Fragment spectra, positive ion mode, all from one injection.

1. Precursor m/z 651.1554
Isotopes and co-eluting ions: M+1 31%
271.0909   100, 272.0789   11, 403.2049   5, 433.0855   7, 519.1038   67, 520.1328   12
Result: Ion formula probably C29H31O17+. This scan alone may not settle the call. Much of the strong signal is not assigned to this ion. Retention 47.4 min. Energy setting: 35.

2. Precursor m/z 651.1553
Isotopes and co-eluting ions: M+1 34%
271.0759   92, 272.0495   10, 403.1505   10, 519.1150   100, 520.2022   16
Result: Ion formula probably C29H31O17+. This scan alone may not settle the call. Retention 47.4 min. Energy setting: 35.

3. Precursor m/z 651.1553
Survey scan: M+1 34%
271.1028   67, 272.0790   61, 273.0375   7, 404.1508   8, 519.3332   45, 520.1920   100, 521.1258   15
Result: Ion formula probably C29H31O17+. This scan alone may not settle the call. Much of the strong signal is not assigned to this ion. Retention 47.4 min. Energy setting: 35.

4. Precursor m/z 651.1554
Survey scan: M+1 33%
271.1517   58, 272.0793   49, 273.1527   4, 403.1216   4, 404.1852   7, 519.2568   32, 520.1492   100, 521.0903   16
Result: Ion formula probably C29H31O17+. This scan alone may not settle the call. Much of the strong signal is not assigned to this ion. Retention 47.5 min. Energy setting: 35.

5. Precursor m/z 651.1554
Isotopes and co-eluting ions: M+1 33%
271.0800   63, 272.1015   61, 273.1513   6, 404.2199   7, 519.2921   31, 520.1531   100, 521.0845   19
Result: [M+H]+ of C29H34Cl2N6O3S2; best candidate, uncertain: Avatrombopag, O=C(Nc1nc(-c2cc(Cl)cs2)c(N2CCN(C3CCCCC3)CC2)s1)c1cnc(N2CCC(C(=O)O)CC2)c(Cl)c1. The selected precursor is its M+2 isotope peak. Retention 47.6 min. Energy setting: 35.

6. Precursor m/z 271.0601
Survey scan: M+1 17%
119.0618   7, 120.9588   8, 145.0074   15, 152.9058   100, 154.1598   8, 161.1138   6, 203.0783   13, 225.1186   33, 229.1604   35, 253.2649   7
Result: Ion formula probably C15H11O5+. May be an in-source fragment. Much of the strong signal is not assigned to this ion. Retention 47.7 min. Energy setting: 35.

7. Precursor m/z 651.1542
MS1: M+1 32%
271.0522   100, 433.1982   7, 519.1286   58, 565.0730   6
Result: Ion formula probably C29H31O17+. This scan alone may not settle the call. Retention 47.7 min. Energy setting: 35.

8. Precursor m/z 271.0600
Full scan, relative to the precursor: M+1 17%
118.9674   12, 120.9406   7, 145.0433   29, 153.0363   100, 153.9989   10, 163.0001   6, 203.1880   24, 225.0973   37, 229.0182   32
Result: Ion formula probably C15H11O5+. May be an in-source fragment. Much of the strong signal is not assigned to this ion. Retention 47.7 min. Energy setting: 35.

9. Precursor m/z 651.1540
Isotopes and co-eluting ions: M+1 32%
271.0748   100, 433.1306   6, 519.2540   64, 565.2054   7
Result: Ion formula probably C29H31O17+. This scan alone may not settle the call. Retention 47.8 min. Energy setting: 35.
Structure candidates, most likely first: Apigenin 7-O-(6''-malonyl-apiosyl-glucoside), O=C(O)CC(=O)OCC1OC(OCC2OC(Oc3cc(O)c4c(=O)cc(-c5ccc(O)cc5)oc4c3)C(O)C(O)C2O)C(O)C1O as [M+H]+: 13%; O=C(O)CC(=O)OCC1OC(Oc2cc3c(O)cc(O)cc3[o+]c2-c2ccc(O)cc2)C(OC2OCC(O)C(O)C2O)C(O)C1O as [M]+: 5%; Malonylapiin, O=C(O)CC(=O)OCC1OC(Oc2cc(O)c3c(=O)cc(-c4ccc(O)cc4)oc3c2)C(OC2OCC(O)(CO)C2O)C(O)C1O as [M+H]+: 5%; other: 77%

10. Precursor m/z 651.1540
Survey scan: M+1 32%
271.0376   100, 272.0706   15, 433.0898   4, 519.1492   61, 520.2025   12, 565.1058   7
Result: Ion formula probably C29H31O17+. This scan alone may not settle the call. Retention 47.8 min. Energy setting: 35.

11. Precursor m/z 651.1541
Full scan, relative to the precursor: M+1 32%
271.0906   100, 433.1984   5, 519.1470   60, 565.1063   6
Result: Ion formula probably C29H31O17+. This scan alone may not settle the call. Much of the strong signal is not assigned to this ion. Retention 47.8 min. Energy setting: 35.

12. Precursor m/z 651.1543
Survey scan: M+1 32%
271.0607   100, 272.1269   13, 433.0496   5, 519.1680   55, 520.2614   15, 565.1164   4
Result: Ion formula probably C29H31O17+. This scan alone may not settle the call. Retention 47.9 min. Energy setting: 35.
Structure candidates, most likely first: Apigenin 7-O-(6''-malonyl-apiosyl-glucoside), O=C(O)CC(=O)OCC1OC(OCC2OC(Oc3cc(O)c4c(=O)cc(-c5ccc(O)cc5)oc4c3)C(O)C(O)C2O)C(O)C1O as [M+H]+: 13%; O=C(O)CC(=O)OCC1OC(Oc2cc3c(O)cc(O)cc3[o+]c2-c2ccc(O)cc2)C(OC2OCC(O)C(O)C2O)C(O)C1O as [M]+: 5%; Malonylapiin, O=C(O)CC(=O)OCC1OC(Oc2cc(O)c3c(=O)cc(-c4ccc(O)cc4)oc3c2)C(OC2OCC(O)(CO)C2O)C(O)C1O as [M+H]+: 5%; other: 77%

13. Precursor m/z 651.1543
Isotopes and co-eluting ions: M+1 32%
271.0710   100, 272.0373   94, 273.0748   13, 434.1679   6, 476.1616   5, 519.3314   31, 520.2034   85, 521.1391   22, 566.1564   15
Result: Ion formula probably C29H31O17+. This scan alone may not settle the call. Much of the strong signal is not assigned to this ion. Retention 47.9 min. Energy setting: 35.

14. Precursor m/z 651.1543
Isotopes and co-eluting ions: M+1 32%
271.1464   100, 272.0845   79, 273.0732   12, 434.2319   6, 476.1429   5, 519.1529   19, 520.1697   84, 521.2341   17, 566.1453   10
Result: Ion formula probably C29H31O17+. This scan alone may not settle the call. Retention 47.9 min. Energy setting: 35.

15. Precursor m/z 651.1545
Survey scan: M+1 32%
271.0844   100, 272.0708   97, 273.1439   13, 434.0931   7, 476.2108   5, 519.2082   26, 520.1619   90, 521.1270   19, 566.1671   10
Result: Ion formula probably C29H31O17+. This scan alone may not settle the call. Much of the strong signal is not assigned to this ion. Retention 48.0 min. Energy setting: 35.

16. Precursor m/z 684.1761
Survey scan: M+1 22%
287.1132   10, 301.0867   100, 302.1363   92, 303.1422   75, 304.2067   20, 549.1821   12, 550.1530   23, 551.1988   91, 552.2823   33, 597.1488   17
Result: No annotation. Retention 48.6 min. Energy setting: 35.

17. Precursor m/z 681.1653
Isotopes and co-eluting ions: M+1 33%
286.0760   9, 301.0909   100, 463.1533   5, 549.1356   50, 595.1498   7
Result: Ion formula probably C30H33O18+. This scan alone may not settle the call. Retention 48.7 min. Energy setting: 35.
Structure candidates for C30H32O18 [M+H]+, most likely first: Chrysoeriol 7-O-(6''-malonyl-apiosyl-glucoside), COc1cc(-c2cc(=O)c3c(O)cc(OC4OC(COC(=O)CC(=O)O)C(O)C(O)C4OC4OCC(O)(CO)C4O)cc3o2)ccc1O: 11%; COC(=O)C1OC(OC2C(Oc3cc(O)c4c(=O)cc(-c5ccc(OC)c(O)c5)oc4c3)OC(C(=O)OC)C(O)C2O)C(O)C(O)C1O: 3%; other: 86%

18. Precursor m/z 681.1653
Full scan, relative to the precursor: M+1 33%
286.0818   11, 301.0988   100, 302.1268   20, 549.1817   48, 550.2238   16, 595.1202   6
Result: Ion formula probably C30H33O18+. This scan alone may not settle the call. Retention 48.7 min. Energy setting: 35.

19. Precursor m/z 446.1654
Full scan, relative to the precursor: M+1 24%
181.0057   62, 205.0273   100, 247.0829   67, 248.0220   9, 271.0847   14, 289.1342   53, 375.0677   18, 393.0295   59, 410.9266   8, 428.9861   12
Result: Ranked ion formulas (unconfirmed): C16H30N3NaO8P+, score 0.43. Retention 48.7 min. Energy setting: 35.

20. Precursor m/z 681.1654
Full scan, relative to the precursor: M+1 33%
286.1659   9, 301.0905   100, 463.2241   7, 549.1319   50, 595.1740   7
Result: Ion formula probably C30H33O18+. This scan alone may not settle the call. Retention 48.7 min. Energy setting: 35.

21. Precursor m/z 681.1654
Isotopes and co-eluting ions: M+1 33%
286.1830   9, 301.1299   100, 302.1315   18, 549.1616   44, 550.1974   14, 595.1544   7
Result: Ion formula probably C30H33O18+. This scan alone may not settle the call. Retention 48.7 min. Energy setting: 35.

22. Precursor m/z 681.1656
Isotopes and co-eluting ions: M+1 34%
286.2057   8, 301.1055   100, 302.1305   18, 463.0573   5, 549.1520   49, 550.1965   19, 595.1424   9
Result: Ion formula probably C30H33O18+. This scan alone may not settle the call. Retention 48.8 min. Energy setting: 35.

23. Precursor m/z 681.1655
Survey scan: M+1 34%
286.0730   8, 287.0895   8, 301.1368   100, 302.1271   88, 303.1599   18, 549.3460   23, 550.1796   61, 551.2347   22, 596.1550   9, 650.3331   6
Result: Ion formula probably C30H33O18+. This scan alone may not settle the call. Much of the strong signal is not assigned to this ion. Retention 48.8 min. Energy setting: 35.

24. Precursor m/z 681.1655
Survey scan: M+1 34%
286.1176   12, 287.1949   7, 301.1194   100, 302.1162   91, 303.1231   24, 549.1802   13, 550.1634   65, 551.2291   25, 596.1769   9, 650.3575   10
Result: Ion formula probably C30H33O18+. This scan alone may not settle the call. Retention 48.9 min. Energy setting: 35.

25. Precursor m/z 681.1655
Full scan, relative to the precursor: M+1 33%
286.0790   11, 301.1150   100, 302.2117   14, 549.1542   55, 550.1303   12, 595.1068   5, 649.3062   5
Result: Ion formula probably C30H33O18+. This scan alone may not settle the call. Retention 49.1 min. Energy setting: 35.

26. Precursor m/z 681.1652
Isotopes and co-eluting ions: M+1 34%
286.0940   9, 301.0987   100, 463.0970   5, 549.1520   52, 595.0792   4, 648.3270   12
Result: Ion formula probably C30H33O18+. This scan alone may not settle the call. Retention 49.2 min. Energy setting: 35.

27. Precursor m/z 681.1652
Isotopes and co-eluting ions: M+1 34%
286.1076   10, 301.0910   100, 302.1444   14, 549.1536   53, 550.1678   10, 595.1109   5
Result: C30H33O18+; most likely C30H32O18 as [M+H]+. No structure assigned. This scan alone may not settle the call. Retention 49.2 min. Energy setting: 35.
Structure candidates for C30H32O18 [M+H]+, most likely first: Chrysoeriol 7-O-(6''-malonyl-apiosyl-glucoside), COc1cc(-c2cc(=O)c3c(O)cc(OC4OC(COC(=O)CC(=O)O)C(O)C(O)C4OC4OCC(O)(CO)C4O)cc3o2)ccc1O: 10%; other: 90%

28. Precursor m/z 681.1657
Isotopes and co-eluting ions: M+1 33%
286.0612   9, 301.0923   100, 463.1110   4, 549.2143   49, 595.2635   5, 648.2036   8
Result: C30H33O18+; most likely C30H32O18 as [M+H]+. No structure assigned. This scan alone may not settle the call. Retention 49.2 min. Energy setting: 35.
Structure candidates for C30H32O18 [M+H]+, most likely first: Chrysoeriol 7-O-(6''-malonyl-apiosyl-glucoside), COc1cc(-c2cc(=O)c3c(O)cc(OC4OC(COC(=O)CC(=O)O)C(O)C(O)C4OC4OCC(O)(CO)C4O)cc3o2)ccc1O: 10%; other: 90%

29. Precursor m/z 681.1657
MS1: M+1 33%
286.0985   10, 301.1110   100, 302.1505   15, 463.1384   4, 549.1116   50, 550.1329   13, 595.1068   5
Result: Ion formula probably C30H33O18+. This scan alone may not settle the call. Retention 49.3 min. Energy setting: 35.

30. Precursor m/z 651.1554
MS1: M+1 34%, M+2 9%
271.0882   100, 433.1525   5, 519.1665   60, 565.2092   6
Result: Ranked ion formulas (unconfirmed): C21H37N2O17P2+, score 0.30. Retention 49.5 min. Energy setting: 35.

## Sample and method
Listed for the study as a whole: Petroselinum crispum, blank sample
Acquired on: LTQ-FT (Thermo Fisher Scientific)
Sample metadata: tissue: shoot; treatment: cultivation shelf grown; cultivar: Paramount; organism: Petroselinum crispum
Study: LC-MS analysis of parsley
Repository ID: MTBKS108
